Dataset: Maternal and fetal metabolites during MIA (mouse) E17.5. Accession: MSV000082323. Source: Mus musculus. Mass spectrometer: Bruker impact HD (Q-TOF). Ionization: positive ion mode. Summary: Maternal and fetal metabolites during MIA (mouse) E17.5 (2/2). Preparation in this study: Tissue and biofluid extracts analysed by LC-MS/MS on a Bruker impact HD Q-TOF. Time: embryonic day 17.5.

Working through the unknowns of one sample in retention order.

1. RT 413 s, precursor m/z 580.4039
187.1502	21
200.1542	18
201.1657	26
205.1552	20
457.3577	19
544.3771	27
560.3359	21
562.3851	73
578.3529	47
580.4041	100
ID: Neutral losses: 2 H2O to 544.3771. No formula scored well. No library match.

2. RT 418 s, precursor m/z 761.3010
136.0764	3
297.1233	5
299.1378	100	C17H19N2O3+
300.1385	17
475.1720	55
476.1689	11
583.2527	16
585.2656	4	C33H37N4O6+
759.2889	29
761.2924	11	precursor
ID: Ion formula probably C39H45N4O12+.
Structure candidates for C39H44N4O12 [M+H]+, most likely first: 0.30 Bilirubin glucuronide, C=CC1=C(C)C(=Cc2[nH]c(Cc3[nH]c(C=C4NC(=O)C(C)=C4C=C)c(C)c3CCC(=O)O)c(CCC(=O)OC3OC(C(=O)O)C(O)C(O)C3O)c2C)NC1=O | 0.12 mono(glucosyluronic acid)bilirubin, C=CC1=C(C)C(=Cc2[nH]c(Cc3[nH]c(C=C4NC(=O)C(C)=C4C=C)c(C)c3CCC(=O)OC3OC(C(=O)O)C(O)C(O)C3O)c(CCC(=O)O)c2C)NC1=O | 0.08 C=CC1=C(C)C(=Cc2[nH]c(Cc3[nH]c(C=C4NC(=O)C(C)=C4C=C)c(C)c3CCC(=O)O)c(CCC(=O)OC3C(O)OC(C(=O)O)C(O)C3O)c2C)NC1=O | 0.50 not listed

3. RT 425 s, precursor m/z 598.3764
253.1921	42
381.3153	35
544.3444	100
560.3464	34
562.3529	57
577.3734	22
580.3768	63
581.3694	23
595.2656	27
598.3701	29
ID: Neutral losses: 2 H2O to 562.3529, 3 H2O to 544.3444. No formula scored well. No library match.

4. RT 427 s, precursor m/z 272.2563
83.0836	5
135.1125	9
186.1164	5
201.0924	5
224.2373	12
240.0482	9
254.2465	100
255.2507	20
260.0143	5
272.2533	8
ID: Ranked ion formulas (unconfirmed): C16H34NO2+ (26% of fragment height). If right, neutral C16H33NO2, [M+H]+. Assuming C16H34NO2+: fragments: 254.2465 C16H32NO+, 83.0836 C6H11+. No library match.

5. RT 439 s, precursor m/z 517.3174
93.0680	5	C7H9+
365.3186	10	C24H45S+
383.3240	18
401.3434	6	C24H49O2S+
463.2865	100	C27H43O4S+
464.2925	28
465.2827	17	C23H45O7S+
481.2955	91	C27H45O5S+
482.3010	14
483.3038	8
ID: Likely formula C27H48O7S ([M+H]+, ion C27H49O7S+).

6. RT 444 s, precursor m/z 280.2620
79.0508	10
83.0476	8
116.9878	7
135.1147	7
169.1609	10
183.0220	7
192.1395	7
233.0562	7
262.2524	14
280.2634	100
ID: Ion formula probably C18H34NO+.

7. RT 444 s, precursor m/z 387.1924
175.0171	75
184.9433	12
187.0137	18
227.0500	12
259.1154	14
275.0631	12	C13H11N2O5+
331.1283	100	C17H19N2O5+
332.1325	19
343.1367	12	C19H21NO5+•
387.1907	90	precursor
ID: [M+H]+ of C21H26N2O5; a weak lead is C#CCCCCC(=O)NC(=O)CC(NC(=O)CCc1ccc(C)cc1)C(=O)O or something close to it.
Structure candidates for C21H26N2O5 [M+H]+, most likely first: 0.41 C#CCCCCC(=O)NC(=O)CC(NC(=O)CCc1ccc(C)cc1)C(=O)O | 0.59 not listed

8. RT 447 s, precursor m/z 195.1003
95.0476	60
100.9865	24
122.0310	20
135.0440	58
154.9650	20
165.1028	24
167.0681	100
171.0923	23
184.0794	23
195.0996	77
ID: Ion formula probably C11H15O3+.

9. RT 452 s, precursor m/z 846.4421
119.0858	7
281.1414	4
415.2111	13
432.2353	12	C24H34NO6+
437.1924	100	C26H29O6+
438.1950	10
808.0007	12
ID: Ion formula probably C48H64NO12+. This ion alone may not settle the call.

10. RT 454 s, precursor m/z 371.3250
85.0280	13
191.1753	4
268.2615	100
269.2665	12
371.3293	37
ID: Fragments with one fitting formula: 85.0280 C4H5O2+. Ranked ion formulas (unconfirmed): C21H43N2O3+ (47% of fragment height). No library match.

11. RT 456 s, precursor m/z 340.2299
81.0689	100	C6H9+
95.0831	13
109.0984	26
121.1020	51
136.0403	56	C4H10NO2S+
137.1318	26	C10H17+
149.1252	13
205.1935	20	C15H25+
262.9945	11
318.9698	14
ID: Likely formula C19H33NO2S ([M+H]+, ion C19H34NO2S+).
Structure candidates for C19H33NO2S [M+H]+, most likely first: 0.39 S-[(2E,6E)-farnesyl]-cysteine methyl ester, COC(=O)C(N)CSCC=C(C)CCC=C(C)CCC=C(C)C | 0.61 not listed

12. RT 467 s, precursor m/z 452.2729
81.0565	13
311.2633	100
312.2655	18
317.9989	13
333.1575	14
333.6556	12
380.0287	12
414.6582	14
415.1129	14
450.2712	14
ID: The ion is C21H43NO7P+. This scan alone may not settle the call. Much of the strong signal is not assigned to this ion.

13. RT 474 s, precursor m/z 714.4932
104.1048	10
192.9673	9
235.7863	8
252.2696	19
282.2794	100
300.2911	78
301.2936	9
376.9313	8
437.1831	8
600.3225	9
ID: No formula scored well. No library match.

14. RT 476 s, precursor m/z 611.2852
225.0997	3	C14H13N2O+
237.1003	4	C15H13N2O+
253.1293	3
280.1135	2
297.1213	30	C17H17N2O3+
298.1239	8
299.1384	6
325.1531	22	C19H21N2O3+
326.1550	4
611.2861	100	precursor
ID: Ion formula probably C35H39N4O6+.
Structure candidates for C35H38N4O6 [M+H]+, most likely first: 0.07 C=CC1=C(C)C(C=c2[nH]c(=Cc3[nH]c(C=C4NC(=O)C(C)=C4C=C)c(C)c3CCC(=O)OCC)c(CCC(=O)O)c2C)=NC1=O (in silico) | 0.06 C=CC1=C(C)C(O)=NC1=Cc1[nH]c(C=C2N=C(C=C3N=C(O)C(C=C)=C3C)C(C)=C2CCC(=O)OC)c(CCC(=O)OC)c1C | 0.03 C=CC1=C(C)C(=Cc2[nH]c(C=c3[nH]c(=CC4=NC(=O)C(C)=C4C=C)c(C)c3CCC(=O)O)c(CCC(=O)OCC)c2C)NC1=O (in silico) | 0.84 not listed

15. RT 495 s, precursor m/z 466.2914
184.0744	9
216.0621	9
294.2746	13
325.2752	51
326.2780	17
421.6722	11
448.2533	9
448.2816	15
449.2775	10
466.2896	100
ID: Ion formula probably C22H45NO7P+.

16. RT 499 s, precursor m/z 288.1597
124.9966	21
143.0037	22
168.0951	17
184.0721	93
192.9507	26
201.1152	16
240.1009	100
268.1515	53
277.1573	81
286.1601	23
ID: Neutral losses: HF to 268.1515. No formula scored well. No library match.

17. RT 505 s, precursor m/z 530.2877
91.0546	12	C7H7+
103.0350	17
184.0708	18	C5H15NO4P+
244.0565	10
387.2873	34	C25H39O3+
389.2679	100	C24H37O4+
390.2721	36
527.3046	17
528.3127	11
530.2864	33	precursor
ID: Ion formula probably C26H45NO8P+.

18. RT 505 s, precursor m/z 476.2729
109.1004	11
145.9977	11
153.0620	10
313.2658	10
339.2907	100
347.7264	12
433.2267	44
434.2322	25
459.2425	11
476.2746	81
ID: The ion is C21H44NNaO7P+.

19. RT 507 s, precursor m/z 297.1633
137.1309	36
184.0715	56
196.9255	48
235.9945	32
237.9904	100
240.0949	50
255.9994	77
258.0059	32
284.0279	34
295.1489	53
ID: Fragments with one fitting formula: 137.1309 C10H17+. No formula scored well. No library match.

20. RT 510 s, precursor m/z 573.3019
155.0090	9	C3H8O5P+
184.0711	9
313.2714	100	C19H37O3+
314.2760	29
537.2878	5
555.2911	28	C25H48O11P+
556.2955	7
570.2535	5
570.3456	7
571.2430	5
ID: Likely the lipid LPI 16:0 (C25H49O12P, [M+H]+).

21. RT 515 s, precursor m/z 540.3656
104.1057	12	C5H14NO+
124.9965	3
184.0317	3
184.0720	37	C5H15NO4P+
258.1075	3	C8H21NO6P+
265.2401	2
480.3063	3	C23H47NO7P+
498.4942	4
522.3636	4
540.3653	100	precursor
ID: Ion formula probably C26H55NO8P+.
Structure candidates, most likely first: 0.14 CCCCCCCCCCCCCCCCCC(=O)OCC(COP(=O)([O-])OCC[N+](C)(C)C)OO as [M+H]+ | 0.05 CCCCCCCCCCCCOCC(COP(=O)([O-])OCC[N+](C)(C)C)OCCCCC(=O)OC as [M+H]+ | 0.04 CCCCCCCCCCCCC(OP(=O)([O-])OCC[N+](C)(C)C)C(CO)OCCCCC(=O)OC as [M+H]+ | 0.03 CCCCCCCCCCCCCCCCCC(=O)OCC(COP(=O)(O)OCC[N+](C)(C)C)OO as [M]+ | 0.74 not listed

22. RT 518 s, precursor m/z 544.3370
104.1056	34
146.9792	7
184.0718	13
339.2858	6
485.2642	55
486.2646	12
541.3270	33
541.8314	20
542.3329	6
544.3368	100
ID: The ion is C26H52NNaO7P+.

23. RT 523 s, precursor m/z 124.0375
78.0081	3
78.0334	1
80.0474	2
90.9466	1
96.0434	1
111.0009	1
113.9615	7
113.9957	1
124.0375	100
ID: Neutral losses: CO to 96.0434, CO2 to 80.0474. Fragments with one fitting formula: 78.0334 C5H4N+. No formula scored well. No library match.

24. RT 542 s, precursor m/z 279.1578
99.0478	11
125.9840	8
136.9275	14
149.0225	100	C8H5O3+
156.8863	8
160.8847	9
174.9019	12
236.8951	9
237.0271	8
258.1819	14
ID: Likely formula C16H22O4 ([M+H]+, ion C16H23O4+).
Structure candidates for C16H22O4 [M+H]+, most likely first: 0.07 Octyl hydrogen phthalate, CCCCCCCCOC(=O)c1ccccc1C(=O)O | 0.03 Diisobutyl phthalate, CC(C)COC(=O)c1ccccc1C(=O)OCC(C)C | 0.90 not listed

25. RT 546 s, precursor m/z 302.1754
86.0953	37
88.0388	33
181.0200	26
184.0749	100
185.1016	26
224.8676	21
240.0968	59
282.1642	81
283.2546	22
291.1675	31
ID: Fragments with one fitting formula: 88.0388 C3H6NO2+, 86.0953 C5H12N+. No formula scored well. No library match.

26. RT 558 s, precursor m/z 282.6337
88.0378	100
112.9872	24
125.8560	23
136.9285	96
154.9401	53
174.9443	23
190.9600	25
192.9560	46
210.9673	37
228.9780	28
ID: No formula scored well. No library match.

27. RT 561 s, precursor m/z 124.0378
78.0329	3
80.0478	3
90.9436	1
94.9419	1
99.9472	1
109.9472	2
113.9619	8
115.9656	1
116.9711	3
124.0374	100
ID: Neutral losses: CO2 to 80.0478, CH2O2 to 78.0329. Fragments with one fitting formula: 78.0329 C5H4N+. No formula scored well. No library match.

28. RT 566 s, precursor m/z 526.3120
88.0365	9
104.1045	12
106.0499	12	C3H8NO3+
184.0714	85	C5H15NO4P+
341.3035	54	C21H41O3+
342.3047	12
421.2673	12	C21H42O6P+
508.3021	17	C24H47NO8P+
524.3683	100
526.3147	25	precursor
ID: The ion is C24H49NO9P+. Class: Glycerophospholipids.

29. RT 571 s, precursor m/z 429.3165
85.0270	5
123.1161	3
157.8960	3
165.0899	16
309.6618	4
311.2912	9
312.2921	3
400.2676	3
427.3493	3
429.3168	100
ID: Fragments with one fitting formula: 123.1161 C9H15+. No formula scored well. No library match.

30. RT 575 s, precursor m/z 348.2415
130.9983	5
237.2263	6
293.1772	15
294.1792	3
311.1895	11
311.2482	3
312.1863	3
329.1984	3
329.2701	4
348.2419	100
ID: No formula scored well. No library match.

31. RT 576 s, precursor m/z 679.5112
181.0199	4
184.0668	10
217.2698	4
348.2408	11
351.2476	100
352.2583	24	C21H36O4+•
462.7964	4
512.3699	6
512.8674	6
621.1115	4
ID: A weak lead: MG 16:1, C19H36O4, [2M+Na]+. This ion alone may not settle the call.

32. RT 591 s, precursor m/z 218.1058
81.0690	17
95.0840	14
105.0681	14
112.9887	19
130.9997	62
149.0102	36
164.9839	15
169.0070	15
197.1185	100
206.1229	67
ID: Fragments with one fitting formula: 81.0690 C6H9+. No formula scored well. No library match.

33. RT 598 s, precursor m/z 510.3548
338.3440	9
341.3044	35
367.6785	7
369.3354	68	C23H45O3+
370.3399	13
449.3053	20
492.2971	9
492.3372	39	C25H51NO6P+
493.3471	10
510.3526	100	precursor
ID: Likely the lipid LPE 20:0 (C25H52NO7P, [M+H]+).

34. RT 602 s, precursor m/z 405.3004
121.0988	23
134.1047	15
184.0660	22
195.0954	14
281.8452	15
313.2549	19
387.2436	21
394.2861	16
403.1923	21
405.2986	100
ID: No formula scored well. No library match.
